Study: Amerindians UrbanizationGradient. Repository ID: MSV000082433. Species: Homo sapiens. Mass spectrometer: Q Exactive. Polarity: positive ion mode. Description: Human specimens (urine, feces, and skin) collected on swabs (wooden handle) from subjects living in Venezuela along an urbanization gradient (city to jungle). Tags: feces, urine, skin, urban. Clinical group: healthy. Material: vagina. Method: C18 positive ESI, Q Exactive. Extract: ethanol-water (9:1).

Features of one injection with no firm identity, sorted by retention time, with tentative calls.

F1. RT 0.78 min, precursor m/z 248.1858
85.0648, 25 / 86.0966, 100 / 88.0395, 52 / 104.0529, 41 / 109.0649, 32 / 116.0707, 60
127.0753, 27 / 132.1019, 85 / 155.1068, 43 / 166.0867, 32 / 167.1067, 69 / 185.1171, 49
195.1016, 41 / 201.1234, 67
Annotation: Ion formula probably C12H26NO4+. A better scan would help confirm this. (p = 0.89).
Peaks: m/z 85.0648 C5H9O+; m/z 109.0649 C7H9O+; m/z 127.0753 C7H11O2+; m/z 155.1068 C9H15O2+ (loss of C3H11NO2); m/z 167.1067 C10H15O2+ (loss of C2H11NO2); m/z 185.1171 C10H17O3+ (loss of C2H9NO)

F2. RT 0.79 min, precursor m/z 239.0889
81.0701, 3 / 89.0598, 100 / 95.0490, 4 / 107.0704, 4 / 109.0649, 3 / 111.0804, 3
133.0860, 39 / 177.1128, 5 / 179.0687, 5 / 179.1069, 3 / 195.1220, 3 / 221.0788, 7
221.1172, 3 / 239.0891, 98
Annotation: C10H16NaO5+; most likely C10H16O5 as [M+Na]+. No structure assigned. A better scan would help confirm this. (p = 0.87).
Peaks: m/z 89.0598 C4H9O2+; m/z 179.0687 C8H12NaO3+ (loss of C2H4O2); m/z 221.0788 C10H14NaO4+ (loss of H2O); m/z 239.0891 C10H16NaO5+ precursor

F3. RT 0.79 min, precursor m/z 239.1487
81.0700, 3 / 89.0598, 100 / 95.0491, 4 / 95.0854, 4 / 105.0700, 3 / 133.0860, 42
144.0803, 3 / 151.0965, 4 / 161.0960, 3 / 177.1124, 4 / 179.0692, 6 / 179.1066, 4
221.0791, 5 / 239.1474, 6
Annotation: [M+H]+ of C10H22O6, probably pentaethylene glycol, OCCOCCOCCOCCOCCO. (p = 0.86).
Peaks: m/z 89.0598 C4H9O2+; m/z 95.0491 C6H7O+; m/z 177.1124 C8H17O4+ (loss of C2H6O2); m/z 239.1474 C10H23O6+ precursor
Candidates for C10H22O6 [M+H]+, with the chance of each: pentaethylene glycol, OCCOCCOCCOCCOCCO 0.86; other 0.14

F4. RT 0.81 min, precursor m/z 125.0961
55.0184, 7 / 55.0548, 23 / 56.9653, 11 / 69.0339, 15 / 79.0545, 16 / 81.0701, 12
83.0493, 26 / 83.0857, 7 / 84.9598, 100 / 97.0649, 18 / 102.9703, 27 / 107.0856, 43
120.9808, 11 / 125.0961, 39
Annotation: Ion formula probably C8H13O+. Possibly formed in the source. (p = 0.89).
Peaks: m/z 55.0184 C3H3O+ (loss of C5H10); m/z 55.0548 C4H7+ (loss of C4H6O); m/z 69.0339 C4H5O+ (loss of C4H8); m/z 79.0545 C6H7+ (loss of C2H6O); m/z 81.0701 C6H9+ (loss of C2H4O); m/z 83.0493 C5H7O+ (loss of C3H6); m/z 83.0857 C6H11+ (loss of C2H2O); m/z 97.0649 C6H9O+ (loss of C2H4); m/z 107.0856 C8H11+ (loss of H2O)

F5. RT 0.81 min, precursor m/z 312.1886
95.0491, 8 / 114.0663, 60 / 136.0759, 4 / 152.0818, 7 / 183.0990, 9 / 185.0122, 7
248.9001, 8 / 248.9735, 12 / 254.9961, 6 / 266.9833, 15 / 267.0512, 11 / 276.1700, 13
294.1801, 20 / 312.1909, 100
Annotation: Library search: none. Formula: undetermined. Fragments with one fitting formula: 114.0663 C4H8N3O+, 95.0491 C6H7O+.

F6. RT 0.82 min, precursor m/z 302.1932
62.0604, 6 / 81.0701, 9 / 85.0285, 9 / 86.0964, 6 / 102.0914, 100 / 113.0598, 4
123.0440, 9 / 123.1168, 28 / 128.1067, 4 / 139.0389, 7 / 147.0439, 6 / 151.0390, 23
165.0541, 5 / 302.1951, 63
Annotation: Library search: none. Formula: undetermined. Fragments with one fitting formula: 123.1168 C9H15+, 102.0914 C5H12NO+, 86.0964 C5H12N+, 85.0285 C4H5O2+, 81.0701 C6H9+, 62.0604 C2H8NO+.

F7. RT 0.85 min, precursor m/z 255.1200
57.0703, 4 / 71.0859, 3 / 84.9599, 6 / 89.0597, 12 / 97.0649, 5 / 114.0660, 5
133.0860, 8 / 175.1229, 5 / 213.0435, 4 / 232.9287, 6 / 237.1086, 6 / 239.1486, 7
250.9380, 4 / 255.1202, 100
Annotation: C11H20NaO5+; most likely C11H20O5 as [M+Na]+. No structure assigned.

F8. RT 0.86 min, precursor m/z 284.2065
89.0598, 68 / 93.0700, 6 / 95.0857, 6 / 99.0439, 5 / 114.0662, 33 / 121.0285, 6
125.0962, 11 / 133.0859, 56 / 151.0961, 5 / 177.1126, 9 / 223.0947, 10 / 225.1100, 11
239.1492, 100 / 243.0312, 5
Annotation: C12H30NO6+; most likely C12H26O6 as [M+NH4]+. No structure assigned. Likely class: Organooxygen compounds. (p = 0.85).
Peaks: m/z 89.0598 C4H9O2+; m/z 93.0700 C7H9+; m/z 95.0857 C7H11+; m/z 99.0439 C5H7O2+; m/z 151.0961 C6H15O4+; m/z 239.1492 C10H23O6+ (loss of C2H7N)
Candidates for C12H26O6 [M+NH4]+, with the chance of each: 3,6,9,12,15-Pentaoxaheptadecan-1-ol, CCOCCOCCOCCOCCOCCO 0.54; other 0.46

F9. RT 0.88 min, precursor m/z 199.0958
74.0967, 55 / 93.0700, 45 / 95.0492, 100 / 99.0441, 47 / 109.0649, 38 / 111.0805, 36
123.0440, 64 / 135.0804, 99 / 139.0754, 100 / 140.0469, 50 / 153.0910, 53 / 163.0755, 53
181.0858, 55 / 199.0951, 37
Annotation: C10H15O4+; most likely C10H14O4 as [M+H]+. No structure assigned. A better scan would help confirm this. (p = 0.79).
Peaks: m/z 93.0700 C7H9+; m/z 95.0492 C6H7O+; m/z 99.0441 C5H7O2+; m/z 109.0649 C7H9O+ (loss of C3H6O3); m/z 111.0805 C7H11O+ (loss of C3H4O3); m/z 123.0440 C7H7O2+ (loss of C3H8O2); m/z 135.0804 C9H11O+ (loss of CH2O2 + H2O); m/z 139.0754 C8H11O2+ (loss of C2H4O2); m/z 140.0469 C7H8O3+•; m/z 153.0910 C9H13O2+ (loss of CH2O2); m/z 163.0755 C10H11O2+ (loss of 2 H2O); m/z 181.0858 C10H13O3+ (loss of H2O); m/z 199.0951 C10H15O4+ precursor

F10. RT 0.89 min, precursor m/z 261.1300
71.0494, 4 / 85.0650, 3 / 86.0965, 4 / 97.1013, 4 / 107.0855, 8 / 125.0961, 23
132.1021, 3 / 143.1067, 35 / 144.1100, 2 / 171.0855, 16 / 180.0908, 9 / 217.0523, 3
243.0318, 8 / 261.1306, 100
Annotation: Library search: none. Formula: undetermined. Fragments with one fitting formula: 107.0855 C8H11+, 97.1013 C7H13+, 85.0650 C5H9O+, 71.0494 C4H7O+.

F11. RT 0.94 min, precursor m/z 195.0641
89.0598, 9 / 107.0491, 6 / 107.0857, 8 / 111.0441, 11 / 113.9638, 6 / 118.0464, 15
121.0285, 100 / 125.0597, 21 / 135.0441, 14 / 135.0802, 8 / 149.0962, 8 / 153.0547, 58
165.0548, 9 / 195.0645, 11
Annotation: Ion formula probably C10H11O4+. (p = 0.83).
Peaks: m/z 107.0491 C7H7O+ (loss of C3H4O3); m/z 107.0857 C8H11+ (loss of C2O4); m/z 111.0441 C6H7O2+ (loss of C4H4O2); m/z 121.0285 C7H5O2+ (loss of C3H6O2); m/z 125.0597 C7H9O2+ (loss of C3H2O2); m/z 135.0441 C8H7O2+ (loss of C2H4O2); m/z 153.0547 C8H9O3+ (loss of C2H2O); m/z 165.0548 C9H9O3+ (loss of CH2O); m/z 195.0645 C10H11O4+ precursor

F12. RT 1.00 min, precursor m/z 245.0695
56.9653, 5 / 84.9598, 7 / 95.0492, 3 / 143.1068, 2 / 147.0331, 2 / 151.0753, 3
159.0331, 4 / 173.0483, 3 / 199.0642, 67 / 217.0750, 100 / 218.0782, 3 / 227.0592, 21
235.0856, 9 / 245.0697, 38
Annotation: Likely metal adduct ion. (p = 0.85)

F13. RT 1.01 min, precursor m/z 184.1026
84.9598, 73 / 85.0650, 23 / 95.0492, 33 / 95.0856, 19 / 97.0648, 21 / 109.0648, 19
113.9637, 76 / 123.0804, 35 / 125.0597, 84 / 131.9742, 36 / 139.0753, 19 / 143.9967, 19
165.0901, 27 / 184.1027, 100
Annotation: Ion formula probably C6H11N6O+. The selected precursor is its M+1 isotope peak.

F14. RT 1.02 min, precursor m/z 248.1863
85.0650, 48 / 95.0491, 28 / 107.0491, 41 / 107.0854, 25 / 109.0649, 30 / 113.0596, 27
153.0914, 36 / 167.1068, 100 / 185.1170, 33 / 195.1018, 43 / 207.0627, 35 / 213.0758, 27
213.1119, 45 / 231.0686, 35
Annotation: C12H26NO4+; most likely C12H22O4 as [M+NH4]+. No structure assigned. (p = 0.82).
Peaks: m/z 85.0650 C5H9O+; m/z 95.0491 C6H7O+; m/z 107.0491 C7H7O+; m/z 107.0854 C8H11+; m/z 109.0649 C7H9O+; m/z 113.0596 C6H9O2+; m/z 153.0914 C9H13O2+ (loss of C3H13NO2); m/z 167.1068 C10H15O2+ (loss of C2H11NO2); m/z 185.1170 C10H17O3+ (loss of C2H9NO)

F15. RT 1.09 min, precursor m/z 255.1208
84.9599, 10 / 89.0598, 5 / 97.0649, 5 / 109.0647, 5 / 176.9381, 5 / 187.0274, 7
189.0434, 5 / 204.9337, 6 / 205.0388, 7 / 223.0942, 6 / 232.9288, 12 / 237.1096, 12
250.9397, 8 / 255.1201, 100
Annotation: C11H20NaO5+; most likely C11H20O5 as [M+Na]+. No structure assigned. A better scan would help confirm this. (p = 0.75).
Peaks: m/z 89.0598 C4H9O2+; m/z 97.0649 C6H9O+; m/z 109.0647 C7H9O+; m/z 223.0942 C10H16NaO4+ (loss of CH4O); m/z 237.1096 C11H18NaO4+ (loss of H2O); m/z 255.1201 C11H20NaO5+ precursor

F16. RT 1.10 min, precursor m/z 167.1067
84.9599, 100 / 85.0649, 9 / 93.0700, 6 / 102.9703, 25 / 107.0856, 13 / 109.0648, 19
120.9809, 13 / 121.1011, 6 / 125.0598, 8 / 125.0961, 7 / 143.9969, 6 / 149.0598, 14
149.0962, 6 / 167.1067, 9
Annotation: C10H15O2+; most likely C10H14O2 as [M+H]+. No structure assigned. Some main peaks are unassigned, so the spectrum may be mixed.

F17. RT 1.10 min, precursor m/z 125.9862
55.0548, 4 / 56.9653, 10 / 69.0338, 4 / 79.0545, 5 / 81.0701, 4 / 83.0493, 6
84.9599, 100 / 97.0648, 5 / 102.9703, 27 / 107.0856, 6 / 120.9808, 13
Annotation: Probably not a sample metabolite as such: calcium adduct ion, CaC3H4NO2+. (p = 0.65)

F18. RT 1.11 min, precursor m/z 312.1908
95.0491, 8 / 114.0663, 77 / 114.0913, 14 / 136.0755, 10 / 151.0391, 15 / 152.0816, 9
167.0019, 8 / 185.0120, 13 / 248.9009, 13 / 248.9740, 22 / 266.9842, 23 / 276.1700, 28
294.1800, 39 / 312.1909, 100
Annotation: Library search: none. Tentative formulas, best first: C15H26N3O4+ (63% of fragment height). If right, neutral C15H25N3O4, [M+H]+. Under C15H26N3O4+: assigned ions: 294.1800 C15H24N3O3+, 276.1700 C15H22N3O2+, 152.0816 C7H10N3O+, 151.0391 C8H7O3+, 136.0755 C8H10NO+, 114.0913 C6H12NO+, 114.0663 C4H8N3O+, 95.0491 C6H7O+. Precursor loses H2O to 294.1800, 2 H2O to 276.1700.

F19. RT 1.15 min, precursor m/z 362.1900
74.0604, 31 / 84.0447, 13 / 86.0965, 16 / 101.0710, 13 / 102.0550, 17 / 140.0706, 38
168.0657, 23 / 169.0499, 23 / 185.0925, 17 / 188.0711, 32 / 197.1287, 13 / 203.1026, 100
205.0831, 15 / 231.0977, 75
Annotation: Ion formula probably C15H28N3O7+. A better scan would help confirm this. (p = 0.64).
Peaks: m/z 74.0604 C3H8NO+; m/z 84.0447 C4H6NO+; m/z 86.0965 C5H12N+; m/z 101.0710 C4H9N2O+; m/z 102.0550 C4H8NO2+; m/z 140.0706 C7H10NO2+; m/z 168.0657 C8H10NO3+; m/z 169.0499 C8H9O4+; m/z 185.0925 C8H13N2O3+; m/z 188.0711 C11H10NO2+; m/z 197.1287 C10H17N2O2+; m/z 203.1026 C8H15N2O4+; m/z 231.0977 C9H15N2O5+
Candidates for C15H27N3O7 [M+H]+, with the chance of each: Thr-Glu-Leu, CC(C)CC(NC(=O)C(CCC(=O)O)NC(=O)C(N)C(C)O)C(=O)O 0.14; Thr-Glu-Ile, CCC(C)C(NC(=O)C(CCC(=O)O)NC(=O)C(N)C(C)O)C(=O)O 0.05; other 0.81

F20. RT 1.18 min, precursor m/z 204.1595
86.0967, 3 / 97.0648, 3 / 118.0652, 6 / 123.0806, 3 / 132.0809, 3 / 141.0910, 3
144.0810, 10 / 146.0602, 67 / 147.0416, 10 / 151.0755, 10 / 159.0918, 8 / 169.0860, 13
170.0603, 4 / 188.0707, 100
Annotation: Ion formula probably C10H22NO3+. A better scan would help confirm this. Some main peaks are unassigned, so the spectrum may be mixed.

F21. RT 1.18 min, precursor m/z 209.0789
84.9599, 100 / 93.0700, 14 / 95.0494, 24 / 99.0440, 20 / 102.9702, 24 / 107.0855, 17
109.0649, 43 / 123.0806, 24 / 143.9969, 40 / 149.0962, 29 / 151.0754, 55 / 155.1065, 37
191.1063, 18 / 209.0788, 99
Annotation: Ion formula probably C9H14NaO4+. Another ion of the same compound would help confirm this.

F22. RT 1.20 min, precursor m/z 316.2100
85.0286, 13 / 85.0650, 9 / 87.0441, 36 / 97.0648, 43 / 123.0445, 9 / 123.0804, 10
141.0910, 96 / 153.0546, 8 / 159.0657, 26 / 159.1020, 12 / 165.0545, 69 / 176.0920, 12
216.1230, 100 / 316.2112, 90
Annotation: Ion formula probably C16H30NO5+. (p = 0.73).
Peaks: m/z 85.0286 C4H5O2+; m/z 85.0650 C5H9O+; m/z 87.0441 C4H7O2+; m/z 97.0648 C6H9O+; m/z 123.0445 C7H7O2+; m/z 141.0910 C8H13O2+; m/z 153.0546 C8H9O3+; m/z 159.0657 C7H11O4+; m/z 159.1020 C8H15O3+; m/z 165.0545 C9H9O3+; m/z 176.0920 C7H14NO4+; m/z 216.1230 C10H18NO4+; m/z 316.2112 C16H30NO5+ precursor
Candidates for C16H29NO5 [M+H]+, with the chance of each: COC(=O)CCC(=O)OCCN1C(C)(C)CC(O)CC1(C)C 0.20; C=C(CC(=O)OC)OOCCN1C(C)(C)CC(O)CC1(C)C 0.11; other 0.69

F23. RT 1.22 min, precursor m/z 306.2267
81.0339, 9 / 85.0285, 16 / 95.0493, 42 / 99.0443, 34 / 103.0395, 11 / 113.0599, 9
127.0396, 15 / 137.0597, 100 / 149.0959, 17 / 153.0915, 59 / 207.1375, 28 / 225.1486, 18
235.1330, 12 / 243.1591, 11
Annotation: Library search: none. Tentative formulas, best first: C15H32NO5+ (89% of fragment height). Under C15H32NO5+: main product ions: 243.1591 C13H23O4+, 225.1486 C13H21O3+, 207.1375 C13H19O2+, 153.0915 C9H13O2+, 149.0959 C10H13O+, 137.0597 C8H9O2+, 127.0396 C6H7O3+, 113.0599 C6H9O2+, 103.0395 C4H7O3+, 99.0443 C5H7O2+, 95.0493 C6H7O+, 85.0285 C4H5O2+, 81.0339 C5H5O+.

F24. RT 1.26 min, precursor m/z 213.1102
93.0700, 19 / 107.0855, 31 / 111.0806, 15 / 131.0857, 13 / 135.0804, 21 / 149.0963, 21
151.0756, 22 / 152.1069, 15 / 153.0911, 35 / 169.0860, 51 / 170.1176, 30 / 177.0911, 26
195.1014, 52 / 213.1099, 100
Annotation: Ion formula probably C9H18NaO4+. The call may need more than this one scan.

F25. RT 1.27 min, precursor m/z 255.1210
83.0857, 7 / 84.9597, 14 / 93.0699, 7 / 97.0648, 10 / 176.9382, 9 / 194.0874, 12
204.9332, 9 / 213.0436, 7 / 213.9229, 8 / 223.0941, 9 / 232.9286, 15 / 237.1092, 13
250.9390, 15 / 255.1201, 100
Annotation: Ion formula probably C11H20NaO5+.

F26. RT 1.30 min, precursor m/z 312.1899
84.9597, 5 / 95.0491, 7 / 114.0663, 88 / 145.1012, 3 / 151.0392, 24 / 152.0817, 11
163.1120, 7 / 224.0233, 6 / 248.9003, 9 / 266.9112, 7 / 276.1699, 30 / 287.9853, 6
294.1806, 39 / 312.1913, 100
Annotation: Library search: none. Formula: undetermined. Precursor loses H2O to 294.1806, 2 H2O to 276.1699. Fragments with one fitting formula: 152.0817 C7H10N3O+, 114.0663 C4H8N3O+, 95.0491 C6H7O+.

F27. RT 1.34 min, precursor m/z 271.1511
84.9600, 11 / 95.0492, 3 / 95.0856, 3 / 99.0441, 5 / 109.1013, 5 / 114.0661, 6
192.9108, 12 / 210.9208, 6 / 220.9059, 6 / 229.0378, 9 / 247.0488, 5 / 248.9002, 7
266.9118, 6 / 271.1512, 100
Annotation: Ion formula probably C12H24NaO5+.

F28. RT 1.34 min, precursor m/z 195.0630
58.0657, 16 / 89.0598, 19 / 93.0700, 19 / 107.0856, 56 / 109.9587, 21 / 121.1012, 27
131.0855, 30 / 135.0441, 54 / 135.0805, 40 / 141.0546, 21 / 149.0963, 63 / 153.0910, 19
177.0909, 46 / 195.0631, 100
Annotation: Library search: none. Formula: undetermined. Fragments with one fitting formula: 93.0700 C7H9+, 89.0598 C4H9O2+, 58.0657 C3H8N+.

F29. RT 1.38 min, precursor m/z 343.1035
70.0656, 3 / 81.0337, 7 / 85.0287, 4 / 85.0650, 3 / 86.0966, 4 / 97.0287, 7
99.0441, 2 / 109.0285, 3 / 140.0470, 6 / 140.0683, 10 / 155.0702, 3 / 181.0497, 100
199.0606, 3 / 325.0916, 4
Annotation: [M+H-H2O]+ of C15H20O10; a weak lead is COc1cc(C(=O)OCC2OC(O)C(O)C(O)C2O)cc(OC)c1O or something close to it. Likely class: Tannins. (p = 0.57).
Peaks: m/z 81.0337 C5H5O+; m/z 97.0287 C5H5O2+; m/z 181.0497 C9H9O4+
Candidates for C15H20O10 [M+H-H2O]+, with the chance of each: COc1cc(C(=O)OCC2OC(O)C(O)C(O)C2O)cc(OC)c1O 0.57; Benzoic acid + 1O, 2MeO, O-Hex, COc1cc(C(=O)OC2OC(CO)C(O)C(O)C2O)cc(OC)c1O 0.05; other 0.38
